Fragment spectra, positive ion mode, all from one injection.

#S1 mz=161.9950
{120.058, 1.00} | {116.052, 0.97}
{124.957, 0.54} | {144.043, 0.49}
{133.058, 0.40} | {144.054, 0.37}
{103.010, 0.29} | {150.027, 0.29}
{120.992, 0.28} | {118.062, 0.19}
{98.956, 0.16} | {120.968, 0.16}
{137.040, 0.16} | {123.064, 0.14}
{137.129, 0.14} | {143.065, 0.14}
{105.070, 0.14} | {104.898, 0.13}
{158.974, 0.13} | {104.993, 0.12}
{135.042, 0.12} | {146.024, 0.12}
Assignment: No annotation. RT 2.4 min.

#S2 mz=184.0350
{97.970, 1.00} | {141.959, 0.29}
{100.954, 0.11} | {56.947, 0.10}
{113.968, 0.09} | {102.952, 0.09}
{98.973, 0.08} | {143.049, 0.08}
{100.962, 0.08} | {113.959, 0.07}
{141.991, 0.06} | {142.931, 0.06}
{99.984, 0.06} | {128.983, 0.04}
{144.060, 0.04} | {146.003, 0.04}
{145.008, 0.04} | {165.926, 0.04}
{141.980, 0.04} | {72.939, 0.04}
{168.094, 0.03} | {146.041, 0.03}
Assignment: Likely inorganic or metal-containing ion. (p = 0.65). RT 2.5 min.

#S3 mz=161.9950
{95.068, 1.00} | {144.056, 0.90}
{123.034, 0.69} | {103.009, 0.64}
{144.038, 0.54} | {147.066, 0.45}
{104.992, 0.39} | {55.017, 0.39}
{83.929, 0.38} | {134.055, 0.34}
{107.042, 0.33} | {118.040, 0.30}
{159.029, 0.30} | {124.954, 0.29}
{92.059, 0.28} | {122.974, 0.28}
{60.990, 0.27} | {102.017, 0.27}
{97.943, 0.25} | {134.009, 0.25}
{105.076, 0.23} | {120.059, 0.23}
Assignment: Unknown. RT 2.5 min.

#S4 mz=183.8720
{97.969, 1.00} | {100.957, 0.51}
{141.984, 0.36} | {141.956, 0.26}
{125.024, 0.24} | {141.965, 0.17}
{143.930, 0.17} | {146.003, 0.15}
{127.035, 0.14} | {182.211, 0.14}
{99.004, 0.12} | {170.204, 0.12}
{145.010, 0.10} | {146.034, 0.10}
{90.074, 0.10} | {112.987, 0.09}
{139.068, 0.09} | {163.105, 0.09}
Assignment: Likely inorganic or metal-containing ion. A better scan would help confirm this. (p = 0.74). RT 2.5 min.

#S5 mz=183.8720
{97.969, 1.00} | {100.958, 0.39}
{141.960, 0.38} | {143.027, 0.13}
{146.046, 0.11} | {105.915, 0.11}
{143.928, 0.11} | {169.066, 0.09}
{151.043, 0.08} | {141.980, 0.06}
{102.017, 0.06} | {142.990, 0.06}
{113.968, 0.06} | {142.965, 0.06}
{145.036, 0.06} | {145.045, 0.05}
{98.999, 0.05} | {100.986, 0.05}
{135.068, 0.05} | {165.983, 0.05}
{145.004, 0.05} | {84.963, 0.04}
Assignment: Likely inorganic or metal-containing ion. A better scan would help confirm this. (p = 0.73). RT 2.5 min.

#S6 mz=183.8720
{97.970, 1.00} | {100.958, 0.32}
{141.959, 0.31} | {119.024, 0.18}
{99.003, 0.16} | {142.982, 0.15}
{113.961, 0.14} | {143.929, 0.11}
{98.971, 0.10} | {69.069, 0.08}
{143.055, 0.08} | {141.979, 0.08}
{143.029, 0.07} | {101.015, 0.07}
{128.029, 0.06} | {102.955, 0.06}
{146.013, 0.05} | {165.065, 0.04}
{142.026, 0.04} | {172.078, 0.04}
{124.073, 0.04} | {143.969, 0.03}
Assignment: Likely inorganic or metal-containing ion. A better scan would help confirm this. (p = 0.71). RT 2.5 min.

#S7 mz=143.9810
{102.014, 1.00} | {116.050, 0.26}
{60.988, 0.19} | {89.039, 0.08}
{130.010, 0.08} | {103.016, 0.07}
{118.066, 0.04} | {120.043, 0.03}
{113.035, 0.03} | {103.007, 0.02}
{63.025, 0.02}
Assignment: Not annotated. RT 2.6 min.

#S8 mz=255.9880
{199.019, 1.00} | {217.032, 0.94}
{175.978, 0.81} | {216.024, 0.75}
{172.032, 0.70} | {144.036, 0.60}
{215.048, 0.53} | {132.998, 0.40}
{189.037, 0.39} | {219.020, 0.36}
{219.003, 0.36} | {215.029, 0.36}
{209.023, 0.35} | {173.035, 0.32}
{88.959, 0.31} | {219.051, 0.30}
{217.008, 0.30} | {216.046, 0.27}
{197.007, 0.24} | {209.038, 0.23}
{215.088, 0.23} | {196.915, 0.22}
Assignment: Losses from the precursor: C3H9N to 196.915. RT 2.6 min.

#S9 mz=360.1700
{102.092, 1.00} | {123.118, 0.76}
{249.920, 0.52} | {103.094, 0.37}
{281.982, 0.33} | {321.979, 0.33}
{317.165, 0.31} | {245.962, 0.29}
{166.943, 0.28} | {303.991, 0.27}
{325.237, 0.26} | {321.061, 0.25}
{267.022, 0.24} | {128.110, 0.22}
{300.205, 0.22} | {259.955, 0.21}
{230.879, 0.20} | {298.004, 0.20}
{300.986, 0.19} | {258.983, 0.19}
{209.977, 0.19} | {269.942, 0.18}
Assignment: Losses from the precursor: HNCO to 317.165. Small ions: 123.118 C9H15+, 102.092 C5H12NO+. RT 2.7 min.

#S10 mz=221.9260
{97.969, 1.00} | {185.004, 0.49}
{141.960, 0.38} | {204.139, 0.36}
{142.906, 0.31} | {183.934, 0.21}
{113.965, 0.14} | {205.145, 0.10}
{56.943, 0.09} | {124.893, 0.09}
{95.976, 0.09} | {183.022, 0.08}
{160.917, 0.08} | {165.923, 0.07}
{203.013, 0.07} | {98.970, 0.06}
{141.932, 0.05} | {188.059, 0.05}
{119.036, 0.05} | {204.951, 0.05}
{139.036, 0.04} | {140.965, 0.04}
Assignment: Likely inorganic or metal-containing ion. (p = 0.80). RT 2.7 min.

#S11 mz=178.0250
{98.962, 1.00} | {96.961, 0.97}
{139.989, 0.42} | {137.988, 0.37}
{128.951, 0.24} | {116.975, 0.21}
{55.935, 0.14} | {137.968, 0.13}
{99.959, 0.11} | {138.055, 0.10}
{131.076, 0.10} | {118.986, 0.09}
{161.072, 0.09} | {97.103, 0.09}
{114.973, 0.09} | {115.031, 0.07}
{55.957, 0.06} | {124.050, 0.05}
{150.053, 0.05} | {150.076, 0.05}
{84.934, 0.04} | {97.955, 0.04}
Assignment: Likely inorganic or metal-containing ion. (p = 0.65). RT 2.7 min.

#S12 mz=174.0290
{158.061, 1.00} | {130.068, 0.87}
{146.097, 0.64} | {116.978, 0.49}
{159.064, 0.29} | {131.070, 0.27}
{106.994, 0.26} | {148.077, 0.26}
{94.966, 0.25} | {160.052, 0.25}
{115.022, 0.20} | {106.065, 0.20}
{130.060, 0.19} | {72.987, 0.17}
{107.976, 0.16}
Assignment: No confident match or formula. RT 2.7 min.

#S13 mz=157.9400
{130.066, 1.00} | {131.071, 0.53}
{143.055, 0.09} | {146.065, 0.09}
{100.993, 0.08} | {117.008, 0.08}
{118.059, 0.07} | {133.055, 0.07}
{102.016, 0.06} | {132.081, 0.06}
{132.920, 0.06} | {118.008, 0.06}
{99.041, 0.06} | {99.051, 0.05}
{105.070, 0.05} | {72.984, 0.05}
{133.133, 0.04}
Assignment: Unassigned. RT 2.7 min.

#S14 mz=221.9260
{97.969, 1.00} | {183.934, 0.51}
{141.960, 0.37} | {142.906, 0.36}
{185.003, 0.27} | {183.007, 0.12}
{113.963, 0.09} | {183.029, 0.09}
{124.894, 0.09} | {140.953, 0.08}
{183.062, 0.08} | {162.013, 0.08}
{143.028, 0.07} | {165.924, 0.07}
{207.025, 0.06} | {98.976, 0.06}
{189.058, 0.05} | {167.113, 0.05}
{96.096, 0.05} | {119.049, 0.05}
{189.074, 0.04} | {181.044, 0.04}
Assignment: Likely inorganic or metal-containing ion. (p = 0.80). RT 2.7 min.

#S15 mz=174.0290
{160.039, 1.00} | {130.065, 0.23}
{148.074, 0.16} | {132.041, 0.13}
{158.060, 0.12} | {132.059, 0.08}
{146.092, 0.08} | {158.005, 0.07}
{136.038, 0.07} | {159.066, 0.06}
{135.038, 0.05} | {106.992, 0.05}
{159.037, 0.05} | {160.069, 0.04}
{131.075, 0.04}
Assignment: Unassigned. RT 2.7 min.

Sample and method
Sample origin: Lecanicillium psalliotae
Acquired on: Xevo TQ MS
Study design: Pure cultures of the hyperparasitic fungus Lecanicillium psalliotae were grown on different solid substrates (oats, brown rice, white rice, coffee) to compare their metabolite profiles. Runs include blanks and a pooled QC.
Strain: H35
Medium: brown rice
Data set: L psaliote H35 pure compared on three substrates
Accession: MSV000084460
